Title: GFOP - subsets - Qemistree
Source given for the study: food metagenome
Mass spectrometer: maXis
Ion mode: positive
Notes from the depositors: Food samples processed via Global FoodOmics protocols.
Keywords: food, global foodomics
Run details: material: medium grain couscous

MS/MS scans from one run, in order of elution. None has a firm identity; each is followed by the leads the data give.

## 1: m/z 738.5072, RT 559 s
184.075 29 C5H15NO4P+
185.076 3
304.263 14 C20H34NO+
305.267 5
306.280 100 C20H36NO+
307.283 20
308.288 2
335.259 8 C21H35O3+
337.273 8
338.277 3
601.519 3
735.576 5
Identity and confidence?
Ion C41H73NO8P+, likely [M+H]+ of C41H72NO8P; structure open. Likely class: Glycerophospholipids. (p = 0.80).
Ranked candidates for C41H72NO8P [M+H]+: CCC=CCC=CCC=CCCCCCCCC(=O)OCC(O)COP(=O)(O)OCCNC(=O)CCCCCCCC=CCC=CCCCCC, p=0.50 | something else, p=0.50

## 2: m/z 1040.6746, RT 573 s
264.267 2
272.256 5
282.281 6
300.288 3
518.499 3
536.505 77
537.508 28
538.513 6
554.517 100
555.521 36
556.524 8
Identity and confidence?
Tentative composition C52H98NO19+. Some main peaks are unassigned, so the spectrum may be mixed.

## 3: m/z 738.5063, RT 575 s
184.074 73 C5H15NO4P+
185.078 6
304.266 100
305.268 24
306.279 71 C20H36NO+
307.286 19
308.296 5 C20H38NO+
337.278 8
433.235 4 C21H38O7P+
597.483 4
599.502 10
600.513 4
601.520 33 C39H69O4+
735.463 4
735.522 8
735.572 7
What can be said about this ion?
Tentative composition C41H73NO8P+. Likely class: Glycerophospholipids. (p = 0.81)

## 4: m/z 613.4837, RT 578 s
95.087 11 C7H11+
109.103 18
119.085 11 C9H11+
121.103 13
133.102 13 C10H13+
135.117 20 C10H15+
147.119 8
149.131 23
159.115 11
161.133 18 C12H17+
175.149 11 C13H19+
259.206 22 C18H27O+
261.224 32
333.239 10
335.260 61 C21H35O3+
336.264 10
337.273 14
595.471 13 C39H63O4+
596.484 9 C39H64O4+•
611.395 11
611.889 8
613.484 100 C39H65O5+ (precursor)
Identity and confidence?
Ion C39H65O5+, likely [M+H]+ of C39H64O5; structure open. Likely class: Glycerolipids. This scan alone may not settle the call. (p = 0.91)

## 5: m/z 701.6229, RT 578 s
105.072 7
131.088 8
265.258 5
355.301 12 C25H39O+
384.326 100 C26H42NO+
385.331 27
386.334 12
401.354 53 C26H45N2O+
402.356 16
600.509 9
601.521 25 C39H69O4+
602.535 7
603.536 33 C39H71O4+
604.536 11
605.564 6 C38H73N2O3+
665.599 28 C44H77N2O2+
666.607 17 C44H78N2O2+•
667.612 8
698.466 18
698.968 16
699.475 37
699.976 12
What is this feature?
Tentative composition C44H81N2O4+. (p = 0.67).
Ranked candidates for C44H80N2O4 [M+H]+: CCCCCCC(O)CCCCCCCCCCC(=O)NCc1cccc(CNC(=O)CCCCCCCCCCC(O)CCCCCC)c1, p=0.28 | CCCCCCC(O)CCCCCCCCCCC(=O)NCc1ccc(CNC(=O)CCCCCCCCCCC(O)CCCCCC)cc1, p=0.17 | CCCCCCCC(O)CCCCCCCCCC(=O)NCc1cccc(CNC(=O)CCCCCCCCCC(O)CCCCCCC)c1, p=0.03 | something else, p=0.52

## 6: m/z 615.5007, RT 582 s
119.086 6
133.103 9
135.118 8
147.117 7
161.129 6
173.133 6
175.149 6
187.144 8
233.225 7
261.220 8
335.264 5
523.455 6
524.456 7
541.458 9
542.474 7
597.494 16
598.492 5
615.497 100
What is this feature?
Tentative composition C39H67O5+.

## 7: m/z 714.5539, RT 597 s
233.226 4
245.227 5 C18H29+
250.253 11 C17H32N+
262.254 100 C18H32N+
263.257 21
264.263 2
272.260 7 C16H34NO2+
280.264 14 C18H34NO+
281.268 3
504.480 6 C33H62NO2+
505.484 2
516.479 27 C34H62NO2+
517.482 10
518.492 6
519.498 3
534.489 22 C34H64NO3+
535.492 7
696.543 8 C40H74NO8+
697.545 4
What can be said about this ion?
Tentatively the lipid HexCer 34:2;O3 (C40H75NO9, [M+H]+). (p = 0.53)

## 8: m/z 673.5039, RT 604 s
95.086 1 C7H11+
155.012 1
239.236 1
337.236 8 C18H34NaO4+
337.275 3 C21H37O3+
338.242 1
393.265 6 C23H37O5+
394.265 1
573.483 1
575.502 4 C35H68NaO4+
576.502 2
577.520 4
578.528 2
670.441 2
671.391 1
671.485 16
673.503 100 C39H70NaO7+ (precursor)
Which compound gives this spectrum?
Tentative composition C39H70NaO7+. (p = 0.78)

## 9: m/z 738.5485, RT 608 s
109.103 1
121.102 1
135.117 1
184.075 1
261.220 1
304.260 2
306.278 2 C18H37NNaO+
308.296 3 C20H38NO+
309.299 1
335.258 1
484.329 1
597.489 17
598.493 8
599.497 2
601.520 1
619.468 1
620.473 1 C33H66NO9+
717.446 1
718.461 1
735.458 1
738.551 100 C40H77NNaO9+ (precursor)
Which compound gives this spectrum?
Tentatively the lipid HexCer 34:1;O3 (C40H77NO9, [M+Na]+). Another ion of the same compound would help confirm this. (p = 0.62)

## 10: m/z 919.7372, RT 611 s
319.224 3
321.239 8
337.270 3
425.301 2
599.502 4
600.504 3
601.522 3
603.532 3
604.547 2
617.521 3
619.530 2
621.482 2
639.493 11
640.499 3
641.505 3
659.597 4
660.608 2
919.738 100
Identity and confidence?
Tentative composition C57H100NaO7+. This spectrum alone may not be enough to confirm it.

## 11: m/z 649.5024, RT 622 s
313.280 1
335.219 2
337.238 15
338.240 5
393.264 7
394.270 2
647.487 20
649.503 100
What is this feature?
Tentative composition C37H70NaO7+.

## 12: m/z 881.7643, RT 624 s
81.072 5
123.121 4
149.135 10
243.210 5
247.239 5
249.255 4
261.222 10 C18H29O+
275.239 6
305.986 4
339.288 9
340.300 4
525.467 8 C36H61O2+
526.476 4
543.477 7 C36H63O3+
599.508 55 C39H67O4+
600.511 22
601.508 6
603.530 7
615.507 5
617.512 5
879.752 8
881.758 100
What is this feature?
Ion C57H101O6+, likely [M+H]+ of C57H100O6; structure open. Likely class: Glycerolipids. (p = 0.88)

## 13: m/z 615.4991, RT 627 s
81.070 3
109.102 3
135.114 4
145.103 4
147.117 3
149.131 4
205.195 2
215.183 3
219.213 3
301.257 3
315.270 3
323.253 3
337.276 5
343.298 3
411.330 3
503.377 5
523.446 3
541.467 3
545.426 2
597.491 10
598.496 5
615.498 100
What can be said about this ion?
Tentative composition C39H67O5+.

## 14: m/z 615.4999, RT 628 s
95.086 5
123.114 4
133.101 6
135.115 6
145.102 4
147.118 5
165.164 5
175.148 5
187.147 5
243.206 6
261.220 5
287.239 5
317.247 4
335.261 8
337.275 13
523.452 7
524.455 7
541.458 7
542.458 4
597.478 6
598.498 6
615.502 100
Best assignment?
Tentative composition C39H67O5+.

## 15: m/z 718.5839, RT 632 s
254.281 4
266.285 15 C18H36N+
267.291 3
272.259 13 C16H34NO2+
273.260 3
284.295 28 C18H38NO+
285.302 4
302.307 3
306.277 3
520.509 9 C34H66NO2+
521.516 3
538.520 100 C34H68NO3+
539.525 38
540.526 7
556.531 29 C34H70NO4+
557.536 12
Identity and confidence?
Likely the lipid HexCer 34:0;O3 (C40H79NO9, [M+H]+). (p = 0.77)

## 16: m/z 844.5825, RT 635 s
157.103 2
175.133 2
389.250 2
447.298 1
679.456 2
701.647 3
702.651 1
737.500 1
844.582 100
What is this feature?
Ion formula C47H84NNaO8P+; adduct and structure open. Another ion of the same compound would help confirm this.

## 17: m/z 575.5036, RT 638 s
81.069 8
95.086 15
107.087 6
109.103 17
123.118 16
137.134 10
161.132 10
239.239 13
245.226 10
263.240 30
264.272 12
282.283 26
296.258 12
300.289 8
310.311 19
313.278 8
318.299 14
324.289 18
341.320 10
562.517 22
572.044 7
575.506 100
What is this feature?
Tentative composition C37H67O4+. This scan alone may not settle the call. Some main peaks are unassigned, so the spectrum may be mixed.

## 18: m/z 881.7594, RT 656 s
109.100 4
115.076 6 C6H11O2+
117.093 8
121.100 4
135.117 5 C10H15+
137.109 5
137.135 4
166.123 4
175.135 11
261.222 6 C18H29O+
265.253 8 C18H33O+
339.289 6 C21H39O3+
525.468 5 C36H61O2+
543.476 11
544.477 4
599.503 43 C39H67O4+
600.510 17 C39H68O4+•
601.516 5
603.539 6
615.503 6
617.516 5 C39H69O5+
881.762 100 C57H101O6+ (precursor)
Annotation?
Ion C57H101O6+, likely [M+H]+ of C57H100O6; structure open. Likely class: Glycerolipids. (p = 0.77)

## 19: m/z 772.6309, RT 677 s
107.085 2
135.118 2
247.242 4
264.269 14 C18H34N+
282.280 20 C18H36NO+
283.283 4
300.287 5
328.323 12 C20H42NO2+
574.556 9 C38H72NO2+
592.568 100 C38H74NO3+
593.573 50
594.576 11
610.578 44 C38H76NO4+
611.580 17
612.583 3
Best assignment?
Ion C44H86NO9+, likely [M+H]+ of C44H85NO9; structure open. (p = 0.99)

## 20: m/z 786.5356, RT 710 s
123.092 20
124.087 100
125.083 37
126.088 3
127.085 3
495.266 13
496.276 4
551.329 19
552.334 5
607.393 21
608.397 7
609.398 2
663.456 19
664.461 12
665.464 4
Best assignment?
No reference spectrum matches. No formula scored well. Low-mass fragments fit 124.087 C6H10N3+, 123.092 C7H11N2+.

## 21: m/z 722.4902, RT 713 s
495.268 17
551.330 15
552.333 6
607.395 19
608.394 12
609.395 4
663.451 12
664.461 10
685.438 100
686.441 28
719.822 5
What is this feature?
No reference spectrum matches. No formula scored well.

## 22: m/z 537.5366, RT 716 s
281.297 18 C18H37N2+
282.280 100 C18H36NO+
283.283 19
299.306 25 C18H39N2O+
300.307 6
535.323 6
537.532 4 C34H69N2O2+ (precursor)
What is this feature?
Tentatively N-[2-(hexadecanoylamino)ethyl]hexadecanamide, CCCCCCCCCCCCCCCC(=O)NCCNC(=O)CCCCCCCCCCCCCCC or a related isomer (C34H68N2O2, [M+H]+). Likely class: Fatty Acyls. (p = 0.68).
Ranked candidates for C34H68N2O2 [M+H]+: N-[2-(hexadecanoylamino)ethyl]hexadecanamide, CCCCCCCCCCCCCCCC(=O)NCCNC(=O)CCCCCCCCCCCCCCC, p=0.68 | something else, p=0.32
